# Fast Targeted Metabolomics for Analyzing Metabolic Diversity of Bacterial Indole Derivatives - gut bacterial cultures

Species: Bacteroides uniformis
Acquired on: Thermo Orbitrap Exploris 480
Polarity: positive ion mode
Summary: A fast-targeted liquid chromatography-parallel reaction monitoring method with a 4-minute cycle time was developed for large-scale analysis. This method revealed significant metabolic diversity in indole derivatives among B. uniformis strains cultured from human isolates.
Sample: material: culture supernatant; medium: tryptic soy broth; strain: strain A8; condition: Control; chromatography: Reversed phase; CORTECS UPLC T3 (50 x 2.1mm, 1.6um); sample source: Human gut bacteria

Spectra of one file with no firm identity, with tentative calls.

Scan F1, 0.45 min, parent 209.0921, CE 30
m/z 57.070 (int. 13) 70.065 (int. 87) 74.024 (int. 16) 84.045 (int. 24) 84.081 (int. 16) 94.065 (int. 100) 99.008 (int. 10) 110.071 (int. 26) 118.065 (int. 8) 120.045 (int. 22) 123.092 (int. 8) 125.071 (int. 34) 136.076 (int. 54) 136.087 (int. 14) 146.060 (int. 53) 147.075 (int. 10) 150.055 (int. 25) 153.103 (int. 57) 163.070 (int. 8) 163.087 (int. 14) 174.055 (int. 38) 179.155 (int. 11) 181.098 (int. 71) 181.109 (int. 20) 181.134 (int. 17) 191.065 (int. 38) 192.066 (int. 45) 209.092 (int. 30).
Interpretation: [M+H]+ of C10H12N2O3, probably Kynurenine, Nc1ccccc1C(=O)CC(N)C(=O)O.
Assigned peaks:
- 57.070 C4H9+
- 70.065 C4H8N+
- 74.024 C2H4NO2+
- 84.045 C4H6NO+
- 84.081 C5H10N+
- 94.065 C6H8N+
- 99.008 C4H3O3+
- 118.065 C8H8N+ (loss of C2H5NO3)
- 120.045 C7H6NO+ (loss of C3H7NO2)
- 123.092 C7H11N2+ (loss of C3H2O3)
- 125.071 C6H9N2O+ (loss of C4H4O2)
- 136.076 C8H10NO+ (loss of C2H3NO2)
- 146.060 C9H8NO+ (loss of CH5NO2)
- 150.055 C8H8NO2+ (loss of C2H5NO)
- 153.103 C8H13N2O+ (loss of C2O2)
- 163.087 C9H11N2O+ (loss of CH2O2)
- 174.055 C10H8NO2+ (loss of H2O + NH3)
- 181.098 C9H13N2O2+ (loss of CO)
- 192.066 C10H10NO3+ (loss of NH3)
- 209.092 precursor
Chance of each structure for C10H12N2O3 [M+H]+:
- Kynurenine, Nc1ccccc1C(=O)CC(N)C(=O)O, p=0.87
- none of these, p=0.13

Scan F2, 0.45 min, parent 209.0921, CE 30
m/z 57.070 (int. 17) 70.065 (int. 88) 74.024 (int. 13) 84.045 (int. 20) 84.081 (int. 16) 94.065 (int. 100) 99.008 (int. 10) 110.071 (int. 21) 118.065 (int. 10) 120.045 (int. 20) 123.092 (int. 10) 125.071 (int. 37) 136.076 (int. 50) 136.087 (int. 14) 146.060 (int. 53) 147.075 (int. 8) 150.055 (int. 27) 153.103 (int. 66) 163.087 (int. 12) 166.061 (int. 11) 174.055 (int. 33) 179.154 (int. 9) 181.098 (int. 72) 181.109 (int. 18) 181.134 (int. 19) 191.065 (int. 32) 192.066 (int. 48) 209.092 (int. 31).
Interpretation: [M+H]+ of C10H12N2O3, probably Kynurenine, Nc1ccccc1C(=O)CC(N)C(=O)O.
Assigned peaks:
- 57.070 C4H9+
- 70.065 C4H8N+
- 74.024 C2H4NO2+
- 84.045 C4H6NO+
- 84.081 C5H10N+
- 94.065 C6H8N+
- 99.008 C4H3O3+
- 118.065 C8H8N+ (loss of C2H5NO3)
- 120.045 C7H6NO+ (loss of C3H7NO2)
- 123.092 C7H11N2+ (loss of C3H2O3)
- 125.071 C6H9N2O+ (loss of C4H4O2)
- 136.076 C8H10NO+ (loss of C2H3NO2)
- 146.060 C9H8NO+ (loss of CH5NO2)
- 150.055 C8H8NO2+ (loss of C2H5NO)
- 153.103 C8H13N2O+ (loss of C2O2)
- 163.087 C9H11N2O+ (loss of CH2O2)
- 174.055 C10H8NO2+ (loss of H2O + NH3)
- 181.098 C9H13N2O2+ (loss of CO)
- 192.066 C10H10NO3+ (loss of NH3)
- 209.092 precursor
Chance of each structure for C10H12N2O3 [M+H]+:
- Kynurenine, Nc1ccccc1C(=O)CC(N)C(=O)O, p=0.87
- none of these, p=0.13

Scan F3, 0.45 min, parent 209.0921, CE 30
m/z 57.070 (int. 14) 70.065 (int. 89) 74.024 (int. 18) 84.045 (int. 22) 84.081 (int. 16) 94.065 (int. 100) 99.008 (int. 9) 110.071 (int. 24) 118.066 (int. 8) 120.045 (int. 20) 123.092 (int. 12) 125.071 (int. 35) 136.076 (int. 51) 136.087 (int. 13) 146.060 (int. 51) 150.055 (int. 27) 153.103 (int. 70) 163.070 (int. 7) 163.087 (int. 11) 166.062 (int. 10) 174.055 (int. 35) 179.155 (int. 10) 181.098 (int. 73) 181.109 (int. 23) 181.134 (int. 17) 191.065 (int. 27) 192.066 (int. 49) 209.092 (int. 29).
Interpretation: [M+H]+ of C10H12N2O3, probably Kynurenine, Nc1ccccc1C(=O)CC(N)C(=O)O.
Assigned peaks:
- 57.070 C4H9+
- 70.065 C4H8N+
- 74.024 C2H4NO2+
- 84.045 C4H6NO+
- 84.081 C5H10N+
- 94.065 C6H8N+
- 99.008 C4H3O3+
- 118.066 C8H8N+ (loss of C2H5NO3)
- 120.045 C7H6NO+ (loss of C3H7NO2)
- 123.092 C7H11N2+ (loss of C3H2O3)
- 125.071 C6H9N2O+ (loss of C4H4O2)
- 136.076 C8H10NO+ (loss of C2H3NO2)
- 146.060 C9H8NO+ (loss of CH5NO2)
- 150.055 C8H8NO2+ (loss of C2H5NO)
- 153.103 C8H13N2O+ (loss of C2O2)
- 163.087 C9H11N2O+ (loss of CH2O2)
- 174.055 C10H8NO2+ (loss of H2O + NH3)
- 181.098 C9H13N2O2+ (loss of CO)
- 192.066 C10H10NO3+ (loss of NH3)
- 209.092 precursor
Chance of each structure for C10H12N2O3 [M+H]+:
- Kynurenine, Nc1ccccc1C(=O)CC(N)C(=O)O, p=0.87
- none of these, p=0.13

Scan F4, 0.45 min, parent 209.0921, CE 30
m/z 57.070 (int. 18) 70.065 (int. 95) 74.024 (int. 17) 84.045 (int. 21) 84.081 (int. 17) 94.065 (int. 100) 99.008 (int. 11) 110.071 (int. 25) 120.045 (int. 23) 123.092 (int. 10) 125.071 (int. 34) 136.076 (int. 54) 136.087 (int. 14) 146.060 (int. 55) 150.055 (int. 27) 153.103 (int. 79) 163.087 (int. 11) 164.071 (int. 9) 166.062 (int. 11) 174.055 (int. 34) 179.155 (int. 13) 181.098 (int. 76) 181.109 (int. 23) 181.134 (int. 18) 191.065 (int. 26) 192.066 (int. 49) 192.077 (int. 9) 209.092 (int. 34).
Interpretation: [M+H]+ of C10H12N2O3, probably Kynurenine, Nc1ccccc1C(=O)CC(N)C(=O)O.
Assigned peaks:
- 57.070 C4H9+
- 70.065 C4H8N+
- 74.024 C2H4NO2+
- 84.045 C4H6NO+
- 84.081 C5H10N+
- 94.065 C6H8N+
- 99.008 C4H3O3+
- 120.045 C7H6NO+ (loss of C3H7NO2)
- 123.092 C7H11N2+ (loss of C3H2O3)
- 125.071 C6H9N2O+ (loss of C4H4O2)
- 136.076 C8H10NO+ (loss of C2H3NO2)
- 146.060 C9H8NO+ (loss of CH5NO2)
- 150.055 C8H8NO2+ (loss of C2H5NO)
- 153.103 C8H13N2O+ (loss of C2O2)
- 163.087 C9H11N2O+ (loss of CH2O2)
- 164.071 C9H10NO2+ (loss of CH3NO)
- 174.055 C10H8NO2+ (loss of H2O + NH3)
- 181.098 C9H13N2O2+ (loss of CO)
- 192.066 C10H10NO3+ (loss of NH3)
- 209.092 precursor
Chance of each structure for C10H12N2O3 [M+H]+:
- Kynurenine, Nc1ccccc1C(=O)CC(N)C(=O)O, p=0.87
- none of these, p=0.13

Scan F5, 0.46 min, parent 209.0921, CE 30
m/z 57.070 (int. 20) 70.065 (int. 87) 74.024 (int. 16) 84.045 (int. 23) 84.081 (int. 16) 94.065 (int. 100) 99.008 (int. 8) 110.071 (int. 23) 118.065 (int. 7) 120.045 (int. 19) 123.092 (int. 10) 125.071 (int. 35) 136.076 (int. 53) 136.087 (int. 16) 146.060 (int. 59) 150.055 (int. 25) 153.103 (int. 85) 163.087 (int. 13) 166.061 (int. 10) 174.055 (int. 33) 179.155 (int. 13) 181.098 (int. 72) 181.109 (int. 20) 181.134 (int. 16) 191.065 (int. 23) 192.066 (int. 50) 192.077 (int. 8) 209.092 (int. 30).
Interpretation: [M+H]+ of C10H12N2O3, probably Kynurenine, Nc1ccccc1C(=O)CC(N)C(=O)O.
Assigned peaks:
- 57.070 C4H9+
- 70.065 C4H8N+
- 74.024 C2H4NO2+
- 84.045 C4H6NO+
- 84.081 C5H10N+
- 94.065 C6H8N+
- 99.008 C4H3O3+
- 118.065 C8H8N+ (loss of C2H5NO3)
- 120.045 C7H6NO+ (loss of C3H7NO2)
- 123.092 C7H11N2+ (loss of C3H2O3)
- 125.071 C6H9N2O+ (loss of C4H4O2)
- 136.076 C8H10NO+ (loss of C2H3NO2)
- 146.060 C9H8NO+ (loss of CH5NO2)
- 150.055 C8H8NO2+ (loss of C2H5NO)
- 153.103 C8H13N2O+ (loss of C2O2)
- 163.087 C9H11N2O+ (loss of CH2O2)
- 174.055 C10H8NO2+ (loss of H2O + NH3)
- 181.098 C9H13N2O2+ (loss of CO)
- 192.066 C10H10NO3+ (loss of NH3)
- 209.092 precursor
Chance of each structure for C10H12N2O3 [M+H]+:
- Kynurenine, Nc1ccccc1C(=O)CC(N)C(=O)O, p=0.87
- none of these, p=0.13

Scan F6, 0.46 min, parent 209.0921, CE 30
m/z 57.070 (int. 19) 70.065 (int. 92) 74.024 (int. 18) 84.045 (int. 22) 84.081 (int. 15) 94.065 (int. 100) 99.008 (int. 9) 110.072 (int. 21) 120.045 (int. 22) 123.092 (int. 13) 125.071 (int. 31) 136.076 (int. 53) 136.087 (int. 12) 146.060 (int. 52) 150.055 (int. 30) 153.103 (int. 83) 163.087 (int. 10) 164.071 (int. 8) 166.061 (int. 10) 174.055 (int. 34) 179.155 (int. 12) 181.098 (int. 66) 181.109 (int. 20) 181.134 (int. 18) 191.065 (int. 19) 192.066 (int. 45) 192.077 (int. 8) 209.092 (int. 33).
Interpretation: [M+H]+ of C10H12N2O3, probably Kynurenine, Nc1ccccc1C(=O)CC(N)C(=O)O.
Assigned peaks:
- 57.070 C4H9+
- 70.065 C4H8N+
- 74.024 C2H4NO2+
- 84.045 C4H6NO+
- 84.081 C5H10N+
- 94.065 C6H8N+
- 99.008 C4H3O3+
- 120.045 C7H6NO+ (loss of C3H7NO2)
- 123.092 C7H11N2+ (loss of C3H2O3)
- 125.071 C6H9N2O+ (loss of C4H4O2)
- 136.076 C8H10NO+ (loss of C2H3NO2)
- 146.060 C9H8NO+ (loss of CH5NO2)
- 150.055 C8H8NO2+ (loss of C2H5NO)
- 153.103 C8H13N2O+ (loss of C2O2)
- 163.087 C9H11N2O+ (loss of CH2O2)
- 164.071 C9H10NO2+ (loss of CH3NO)
- 174.055 C10H8NO2+ (loss of H2O + NH3)
- 181.098 C9H13N2O2+ (loss of CO)
- 192.066 C10H10NO3+ (loss of NH3)
- 209.092 precursor
Chance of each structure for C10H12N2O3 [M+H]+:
- Kynurenine, Nc1ccccc1C(=O)CC(N)C(=O)O, p=0.87
- none of these, p=0.13

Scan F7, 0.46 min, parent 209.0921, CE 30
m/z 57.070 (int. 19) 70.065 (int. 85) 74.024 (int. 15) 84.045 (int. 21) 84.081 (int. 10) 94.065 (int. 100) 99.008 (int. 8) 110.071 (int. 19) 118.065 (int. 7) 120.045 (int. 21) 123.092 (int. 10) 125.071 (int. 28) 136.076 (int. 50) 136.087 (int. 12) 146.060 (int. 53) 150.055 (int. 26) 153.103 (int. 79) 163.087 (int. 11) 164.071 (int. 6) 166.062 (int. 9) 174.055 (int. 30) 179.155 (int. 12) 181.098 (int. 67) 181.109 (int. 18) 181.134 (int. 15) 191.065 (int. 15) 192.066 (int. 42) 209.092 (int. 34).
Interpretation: [M+H]+ of C10H12N2O3, probably Kynurenine, Nc1ccccc1C(=O)CC(N)C(=O)O.
Assigned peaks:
- 57.070 C4H9+
- 70.065 C4H8N+
- 74.024 C2H4NO2+
- 84.045 C4H6NO+
- 84.081 C5H10N+
- 94.065 C6H8N+
- 99.008 C4H3O3+
- 118.065 C8H8N+ (loss of C2H5NO3)
- 120.045 C7H6NO+ (loss of C3H7NO2)
- 123.092 C7H11N2+ (loss of C3H2O3)
- 125.071 C6H9N2O+ (loss of C4H4O2)
- 136.076 C8H10NO+ (loss of C2H3NO2)
- 146.060 C9H8NO+ (loss of CH5NO2)
- 150.055 C8H8NO2+ (loss of C2H5NO)
- 153.103 C8H13N2O+ (loss of C2O2)
- 163.087 C9H11N2O+ (loss of CH2O2)
- 164.071 C9H10NO2+ (loss of CH3NO)
- 174.055 C10H8NO2+ (loss of H2O + NH3)
- 181.098 C9H13N2O2+ (loss of CO)
- 192.066 C10H10NO3+ (loss of NH3)
- 209.092 precursor
Chance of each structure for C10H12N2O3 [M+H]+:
- Kynurenine, Nc1ccccc1C(=O)CC(N)C(=O)O, p=0.87
- none of these, p=0.13

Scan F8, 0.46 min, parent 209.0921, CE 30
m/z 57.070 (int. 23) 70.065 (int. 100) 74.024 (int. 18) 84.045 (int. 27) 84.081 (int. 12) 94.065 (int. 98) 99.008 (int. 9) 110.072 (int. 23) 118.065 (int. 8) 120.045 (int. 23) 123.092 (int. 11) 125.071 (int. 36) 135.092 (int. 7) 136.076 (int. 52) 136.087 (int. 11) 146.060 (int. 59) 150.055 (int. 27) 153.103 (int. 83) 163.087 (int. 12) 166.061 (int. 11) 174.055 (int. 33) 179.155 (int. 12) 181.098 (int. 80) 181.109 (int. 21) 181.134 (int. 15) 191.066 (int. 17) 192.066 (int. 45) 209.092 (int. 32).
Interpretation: [M+H]+ of C10H12N2O3, probably Kynurenine, Nc1ccccc1C(=O)CC(N)C(=O)O.
Assigned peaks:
- 57.070 C4H9+
- 70.065 C4H8N+
- 74.024 C2H4NO2+
- 84.045 C4H6NO+
- 84.081 C5H10N+
- 94.065 C6H8N+
- 99.008 C4H3O3+
- 118.065 C8H8N+ (loss of C2H5NO3)
- 120.045 C7H6NO+ (loss of C3H7NO2)
- 123.092 C7H11N2+ (loss of C3H2O3)
- 125.071 C6H9N2O+ (loss of C4H4O2)
- 135.092 C8H11N2+ (loss of C2H2O3)
- 136.076 C8H10NO+ (loss of C2H3NO2)
- 146.060 C9H8NO+ (loss of CH5NO2)
- 150.055 C8H8NO2+ (loss of C2H5NO)
- 153.103 C8H13N2O+ (loss of C2O2)
- 163.087 C9H11N2O+ (loss of CH2O2)
- 174.055 C10H8NO2+ (loss of H2O + NH3)
- 181.098 C9H13N2O2+ (loss of CO)
- 192.066 C10H10NO3+ (loss of NH3)
- 209.092 precursor
Chance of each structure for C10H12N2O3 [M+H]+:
- Kynurenine, Nc1ccccc1C(=O)CC(N)C(=O)O, p=0.87
- none of these, p=0.13

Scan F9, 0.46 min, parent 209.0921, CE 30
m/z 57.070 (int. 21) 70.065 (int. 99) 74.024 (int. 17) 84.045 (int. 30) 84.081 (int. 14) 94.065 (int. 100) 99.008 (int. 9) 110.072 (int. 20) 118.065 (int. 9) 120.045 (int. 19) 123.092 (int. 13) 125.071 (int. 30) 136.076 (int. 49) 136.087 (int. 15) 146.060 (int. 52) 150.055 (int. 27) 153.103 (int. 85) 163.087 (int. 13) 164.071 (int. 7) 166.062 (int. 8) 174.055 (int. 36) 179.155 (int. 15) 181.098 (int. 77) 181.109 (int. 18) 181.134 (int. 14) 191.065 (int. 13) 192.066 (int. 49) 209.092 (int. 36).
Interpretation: [M+H]+ of C10H12N2O3, probably Kynurenine, Nc1ccccc1C(=O)CC(N)C(=O)O.
Assigned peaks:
- 57.070 C4H9+
- 70.065 C4H8N+
- 74.024 C2H4NO2+
- 84.045 C4H6NO+
- 84.081 C5H10N+
- 94.065 C6H8N+
- 99.008 C4H3O3+
- 118.065 C8H8N+ (loss of C2H5NO3)
- 120.045 C7H6NO+ (loss of C3H7NO2)
- 123.092 C7H11N2+ (loss of C3H2O3)
- 125.071 C6H9N2O+ (loss of C4H4O2)
- 136.076 C8H10NO+ (loss of C2H3NO2)
- 146.060 C9H8NO+ (loss of CH5NO2)
- 150.055 C8H8NO2+ (loss of C2H5NO)
- 153.103 C8H13N2O+ (loss of C2O2)
- 163.087 C9H11N2O+ (loss of CH2O2)
- 164.071 C9H10NO2+ (loss of CH3NO)
- 174.055 C10H8NO2+ (loss of H2O + NH3)
- 181.098 C9H13N2O2+ (loss of CO)
- 192.066 C10H10NO3+ (loss of NH3)
- 209.092 precursor
Chance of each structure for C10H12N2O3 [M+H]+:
- Kynurenine, Nc1ccccc1C(=O)CC(N)C(=O)O, p=0.87
- none of these, p=0.13

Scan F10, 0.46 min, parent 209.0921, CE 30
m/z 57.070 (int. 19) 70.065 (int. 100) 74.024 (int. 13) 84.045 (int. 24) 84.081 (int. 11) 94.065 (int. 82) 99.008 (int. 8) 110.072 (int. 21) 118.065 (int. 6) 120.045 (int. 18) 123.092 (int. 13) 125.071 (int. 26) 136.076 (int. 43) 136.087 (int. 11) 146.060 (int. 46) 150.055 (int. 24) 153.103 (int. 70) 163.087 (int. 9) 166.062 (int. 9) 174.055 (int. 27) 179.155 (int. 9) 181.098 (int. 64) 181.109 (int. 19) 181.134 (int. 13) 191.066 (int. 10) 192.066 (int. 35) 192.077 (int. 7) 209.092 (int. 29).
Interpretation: [M+H]+ of C10H12N2O3, probably Kynurenine, Nc1ccccc1C(=O)CC(N)C(=O)O.
Assigned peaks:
- 57.070 C4H9+
- 70.065 C4H8N+
- 74.024 C2H4NO2+
- 84.045 C4H6NO+
- 84.081 C5H10N+
- 94.065 C6H8N+
- 99.008 C4H3O3+
- 118.065 C8H8N+ (loss of C2H5NO3)
- 120.045 C7H6NO+ (loss of C3H7NO2)
- 123.092 C7H11N2+ (loss of C3H2O3)
- 125.071 C6H9N2O+ (loss of C4H4O2)
- 136.076 C8H10NO+ (loss of C2H3NO2)
- 146.060 C9H8NO+ (loss of CH5NO2)
- 150.055 C8H8NO2+ (loss of C2H5NO)
- 153.103 C8H13N2O+ (loss of C2O2)
- 163.087 C9H11N2O+ (loss of CH2O2)
- 174.055 C10H8NO2+ (loss of H2O + NH3)
- 181.098 C9H13N2O2+ (loss of CO)
- 192.066 C10H10NO3+ (loss of NH3)
- 209.092 precursor
Chance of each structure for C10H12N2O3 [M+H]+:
- Kynurenine, Nc1ccccc1C(=O)CC(N)C(=O)O, p=0.87
- none of these, p=0.13

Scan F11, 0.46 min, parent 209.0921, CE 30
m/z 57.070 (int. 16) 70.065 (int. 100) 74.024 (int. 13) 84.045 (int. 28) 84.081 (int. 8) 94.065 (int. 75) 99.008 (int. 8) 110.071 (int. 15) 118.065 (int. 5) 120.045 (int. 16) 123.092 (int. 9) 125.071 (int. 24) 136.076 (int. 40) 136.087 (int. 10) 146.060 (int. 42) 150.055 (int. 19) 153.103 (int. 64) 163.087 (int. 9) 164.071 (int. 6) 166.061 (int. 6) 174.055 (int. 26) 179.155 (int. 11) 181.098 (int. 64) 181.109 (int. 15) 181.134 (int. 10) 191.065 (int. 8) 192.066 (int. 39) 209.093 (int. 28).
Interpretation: [M+H]+ of C10H12N2O3, probably Kynurenine, Nc1ccccc1C(=O)CC(N)C(=O)O.
Assigned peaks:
- 57.070 C4H9+
- 70.065 C4H8N+
- 74.024 C2H4NO2+
- 84.045 C4H6NO+
- 84.081 C5H10N+
- 94.065 C6H8N+
- 99.008 C4H3O3+
- 118.065 C8H8N+ (loss of C2H5NO3)
- 120.045 C7H6NO+ (loss of C3H7NO2)
- 123.092 C7H11N2+ (loss of C3H2O3)
- 125.071 C6H9N2O+ (loss of C4H4O2)
- 136.076 C8H10NO+ (loss of C2H3NO2)
- 146.060 C9H8NO+ (loss of CH5NO2)
- 150.055 C8H8NO2+ (loss of C2H5NO)
- 153.103 C8H13N2O+ (loss of C2O2)
- 163.087 C9H11N2O+ (loss of CH2O2)
- 164.071 C9H10NO2+ (loss of CH3NO)
- 174.055 C10H8NO2+ (loss of H2O + NH3)
- 181.098 C9H13N2O2+ (loss of CO)
- 192.066 C10H10NO3+ (loss of NH3)
- 209.093 precursor
Chance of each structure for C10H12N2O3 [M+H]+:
- Kynurenine, Nc1ccccc1C(=O)CC(N)C(=O)O, p=0.87
- none of these, p=0.13

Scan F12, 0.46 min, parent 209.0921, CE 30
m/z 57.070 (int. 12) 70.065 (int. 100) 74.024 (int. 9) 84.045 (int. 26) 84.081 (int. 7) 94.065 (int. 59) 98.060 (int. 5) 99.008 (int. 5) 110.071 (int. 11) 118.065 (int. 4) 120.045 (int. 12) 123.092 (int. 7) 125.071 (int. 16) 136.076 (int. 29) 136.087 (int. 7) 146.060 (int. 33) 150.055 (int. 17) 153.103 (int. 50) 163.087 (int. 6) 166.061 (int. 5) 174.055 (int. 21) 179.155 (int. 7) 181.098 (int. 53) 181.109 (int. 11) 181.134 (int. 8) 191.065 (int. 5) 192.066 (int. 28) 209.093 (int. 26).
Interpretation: [M+H]+ of C10H12N2O3, probably Kynurenine, Nc1ccccc1C(=O)CC(N)C(=O)O.
Assigned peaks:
- 57.070 C4H9+
- 70.065 C4H8N+
- 74.024 C2H4NO2+
- 84.045 C4H6NO+
- 84.081 C5H10N+
- 94.065 C6H8N+
- 98.060 C5H8NO+
- 99.008 C4H3O3+
- 118.065 C8H8N+ (loss of C2H5NO3)
- 120.045 C7H6NO+ (loss of C3H7NO2)
- 123.092 C7H11N2+ (loss of C3H2O3)
- 125.071 C6H9N2O+ (loss of C4H4O2)
- 136.076 C8H10NO+ (loss of C2H3NO2)
- 146.060 C9H8NO+ (loss of CH5NO2)
- 150.055 C8H8NO2+ (loss of C2H5NO)
- 153.103 C8H13N2O+ (loss of C2O2)
- 163.087 C9H11N2O+ (loss of CH2O2)
- 174.055 C10H8NO2+ (loss of H2O + NH3)
- 181.098 C9H13N2O2+ (loss of CO)
- 192.066 C10H10NO3+ (loss of NH3)
- 209.093 precursor
Chance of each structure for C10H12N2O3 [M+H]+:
- Kynurenine, Nc1ccccc1C(=O)CC(N)C(=O)O, p=0.87
- none of these, p=0.13

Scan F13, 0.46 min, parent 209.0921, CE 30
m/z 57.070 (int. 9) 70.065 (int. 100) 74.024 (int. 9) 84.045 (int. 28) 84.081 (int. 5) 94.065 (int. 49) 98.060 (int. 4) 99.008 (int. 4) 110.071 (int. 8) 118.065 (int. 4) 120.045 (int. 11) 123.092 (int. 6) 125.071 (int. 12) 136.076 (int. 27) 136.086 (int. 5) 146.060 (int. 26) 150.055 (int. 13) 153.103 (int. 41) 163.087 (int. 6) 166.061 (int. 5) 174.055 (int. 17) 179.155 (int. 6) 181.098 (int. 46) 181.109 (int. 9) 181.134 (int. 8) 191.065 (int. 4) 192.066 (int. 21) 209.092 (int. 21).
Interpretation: [M+H]+ of C10H12N2O3, probably Kynurenine, Nc1ccccc1C(=O)CC(N)C(=O)O.
Assigned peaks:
- 57.070 C4H9+
- 70.065 C4H8N+
- 74.024 C2H4NO2+
- 84.045 C4H6NO+
- 84.081 C5H10N+
- 94.065 C6H8N+
- 98.060 C5H8NO+
- 99.008 C4H3O3+
- 120.045 C7H6NO+ (loss of C3H7NO2)
- 123.092 C7H11N2+ (loss of C3H2O3)
- 125.071 C6H9N2O+ (loss of C4H4O2)
- 136.076 C8H10NO+ (loss of C2H3NO2)
- 146.060 C9H8NO+ (loss of CH5NO2)
- 150.055 C8H8NO2+ (loss of C2H5NO)
- 153.103 C8H13N2O+ (loss of C2O2)
- 163.087 C9H11N2O+ (loss of CH2O2)
- 174.055 C10H8NO2+ (loss of H2O + NH3)
- 181.098 C9H13N2O2+ (loss of CO)
- 192.066 C10H10NO3+ (loss of NH3)
- 209.092 precursor
Chance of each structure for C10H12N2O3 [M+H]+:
- Kynurenine, Nc1ccccc1C(=O)CC(N)C(=O)O, p=0.86
- none of these, p=0.14

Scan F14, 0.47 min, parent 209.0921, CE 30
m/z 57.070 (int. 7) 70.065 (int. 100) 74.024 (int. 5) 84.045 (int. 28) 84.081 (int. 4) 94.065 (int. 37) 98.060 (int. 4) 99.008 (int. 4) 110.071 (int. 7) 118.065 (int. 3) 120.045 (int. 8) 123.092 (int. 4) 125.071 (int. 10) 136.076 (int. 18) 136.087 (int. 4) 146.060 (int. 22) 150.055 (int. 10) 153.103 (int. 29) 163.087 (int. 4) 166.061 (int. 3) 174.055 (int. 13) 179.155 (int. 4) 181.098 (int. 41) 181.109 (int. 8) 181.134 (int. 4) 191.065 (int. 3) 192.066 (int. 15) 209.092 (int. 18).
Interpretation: [M+H]+ of C10H12N2O3, probably Kynurenine, Nc1ccccc1C(=O)CC(N)C(=O)O.
Assigned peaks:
- 57.070 C4H9+
- 70.065 C4H8N+
- 74.024 C2H4NO2+
- 84.045 C4H6NO+
- 94.065 C6H8N+
- 120.045 C7H6NO+ (loss of C3H7NO2)
- 125.071 C6H9N2O+ (loss of C4H4O2)
- 136.076 C8H10NO+ (loss of C2H3NO2)
- 146.060 C9H8NO+ (loss of CH5NO2)
- 150.055 C8H8NO2+ (loss of C2H5NO)
- 153.103 C8H13N2O+ (loss of C2O2)
- 174.055 C10H8NO2+ (loss of H2O + NH3)
- 181.098 C9H13N2O2+ (loss of CO)
- 192.066 C10H10NO3+ (loss of NH3)
- 209.092 precursor
Chance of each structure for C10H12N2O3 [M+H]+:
- Kynurenine, Nc1ccccc1C(=O)CC(N)C(=O)O, p=0.85
- none of these, p=0.15

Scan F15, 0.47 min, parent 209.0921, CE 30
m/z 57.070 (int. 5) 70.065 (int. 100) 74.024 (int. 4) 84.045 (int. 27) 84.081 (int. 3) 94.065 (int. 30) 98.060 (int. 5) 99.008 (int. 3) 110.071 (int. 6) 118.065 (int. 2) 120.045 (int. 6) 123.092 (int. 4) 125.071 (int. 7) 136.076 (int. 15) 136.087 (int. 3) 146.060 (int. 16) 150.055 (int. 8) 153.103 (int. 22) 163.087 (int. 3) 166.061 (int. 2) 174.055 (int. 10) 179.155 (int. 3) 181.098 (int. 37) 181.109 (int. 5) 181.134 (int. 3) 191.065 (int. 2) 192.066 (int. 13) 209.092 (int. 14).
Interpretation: [M+H]+ of C10H12N2O3; best candidate, uncertain: Kynurenine, Nc1ccccc1C(=O)CC(N)C(=O)O.
Assigned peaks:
- 57.070 C4H9+
- 70.065 C4H8N+
- 74.024 C2H4NO2+
- 84.045 C4H6NO+
- 94.065 C6H8N+
- 98.060 C5H8NO+
- 120.045 C7H6NO+ (loss of C3H7NO2)
- 125.071 C6H9N2O+ (loss of C4H4O2)
- 136.076 C8H10NO+ (loss of C2H3NO2)
- 146.060 C9H8NO+ (loss of CH5NO2)
- 150.055 C8H8NO2+ (loss of C2H5NO)
- 153.103 C8H13N2O+ (loss of C2O2)
- 174.055 C10H8NO2+ (loss of H2O + NH3)
- 181.098 C9H13N2O2+ (loss of CO)
- 192.066 C10H10NO3+ (loss of NH3)
- 209.092 precursor
Chance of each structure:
- Kynurenine, Nc1ccccc1C(=O)CC(N)C(=O)O as [M+H]+, p=0.60
- Cyclo(Pro-Glu), O=C(O)CCC1NC(=O)C2CCCN2C1=O as [M+H-H2O]+, p=0.05
- none of these, p=0.35

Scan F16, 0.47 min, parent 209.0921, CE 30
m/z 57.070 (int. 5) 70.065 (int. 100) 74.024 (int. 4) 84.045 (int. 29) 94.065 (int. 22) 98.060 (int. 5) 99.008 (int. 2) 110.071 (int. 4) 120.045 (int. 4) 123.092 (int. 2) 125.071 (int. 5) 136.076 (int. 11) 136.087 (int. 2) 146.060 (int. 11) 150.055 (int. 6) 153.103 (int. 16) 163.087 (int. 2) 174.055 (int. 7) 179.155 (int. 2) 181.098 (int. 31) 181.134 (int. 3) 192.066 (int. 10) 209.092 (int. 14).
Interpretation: [M+H]+ of C10H12N2O3; best candidate, uncertain: Kynurenine, Nc1ccccc1C(=O)CC(N)C(=O)O.
Assigned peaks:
- 57.070 C4H9+
- 70.065 C4H8N+
- 84.045 C4H6NO+
- 94.065 C6H8N+
- 98.060 C5H8NO+
- 120.045 C7H6NO+ (loss of C3H7NO2)
- 125.071 C6H9N2O+ (loss of C4H4O2)
- 136.076 C8H10NO+ (loss of C2H3NO2)
- 146.060 C9H8NO+ (loss of CH5NO2)
- 150.055 C8H8NO2+ (loss of C2H5NO)
- 153.103 C8H13N2O+ (loss of C2O2)
- 174.055 C10H8NO2+ (loss of H2O + NH3)
- 181.098 C9H13N2O2+ (loss of CO)
- 192.066 C10H10NO3+ (loss of NH3)
- 209.092 precursor
Chance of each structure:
- Kynurenine, Nc1ccccc1C(=O)CC(N)C(=O)O as [M+H]+, p=0.59
- Cyclo(Pro-Glu), O=C(O)CCC1NC(=O)C2CCCN2C1=O as [M+H-H2O]+, p=0.05
- none of these, p=0.36

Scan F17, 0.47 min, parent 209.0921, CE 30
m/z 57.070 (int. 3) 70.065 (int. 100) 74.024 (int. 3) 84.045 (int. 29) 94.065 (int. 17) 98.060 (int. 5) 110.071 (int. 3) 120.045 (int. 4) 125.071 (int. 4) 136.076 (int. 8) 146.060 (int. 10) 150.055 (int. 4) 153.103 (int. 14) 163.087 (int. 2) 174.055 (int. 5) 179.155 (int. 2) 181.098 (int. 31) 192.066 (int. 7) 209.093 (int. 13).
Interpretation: [M+H]+ of C10H12N2O3; best candidate, uncertain: Kynurenine, Nc1ccccc1C(=O)CC(N)C(=O)O.
Assigned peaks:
- 70.065 C4H8N+
- 84.045 C4H6NO+
- 94.065 C6H8N+
- 98.060 C5H8NO+
- 125.071 C6H9N2O+ (loss of C4H4O2)
- 136.076 C8H10NO+ (loss of C2H3NO2)
- 146.060 C9H8NO+ (loss of CH5NO2)
- 150.055 C8H8NO2+ (loss of C2H5NO)
- 153.103 C8H13N2O+ (loss of C2O2)
- 174.055 C10H8NO2+ (loss of H2O + NH3)
- 181.098 C9H13N2O2+ (loss of CO)
- 192.066 C10H10NO3+ (loss of NH3)
- 209.093 precursor
Chance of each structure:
- Kynurenine, Nc1ccccc1C(=O)CC(N)C(=O)O as [M+H]+, p=0.59
- Cyclo(Pro-Glu), O=C(O)CCC1NC(=O)C2CCCN2C1=O as [M+H-H2O]+, p=0.05
- none of these, p=0.36

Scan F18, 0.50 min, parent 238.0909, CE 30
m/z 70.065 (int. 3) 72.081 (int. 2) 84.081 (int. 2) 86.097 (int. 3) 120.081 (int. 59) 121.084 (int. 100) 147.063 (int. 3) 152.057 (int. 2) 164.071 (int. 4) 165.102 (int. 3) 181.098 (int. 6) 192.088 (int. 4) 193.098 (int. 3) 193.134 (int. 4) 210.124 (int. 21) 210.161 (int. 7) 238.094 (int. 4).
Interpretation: Ion formula probably C11H13N2O4+. What was isolated is the M+1 isotope of that ion.

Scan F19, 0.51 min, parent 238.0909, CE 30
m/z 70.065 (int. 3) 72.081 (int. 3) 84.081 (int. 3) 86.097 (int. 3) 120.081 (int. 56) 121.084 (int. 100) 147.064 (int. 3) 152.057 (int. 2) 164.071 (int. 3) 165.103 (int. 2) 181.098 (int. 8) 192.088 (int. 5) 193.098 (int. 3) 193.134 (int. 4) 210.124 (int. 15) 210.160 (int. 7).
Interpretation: Ion formula probably C11H13N2O4+. What was isolated is the M+1 isotope of that ion.
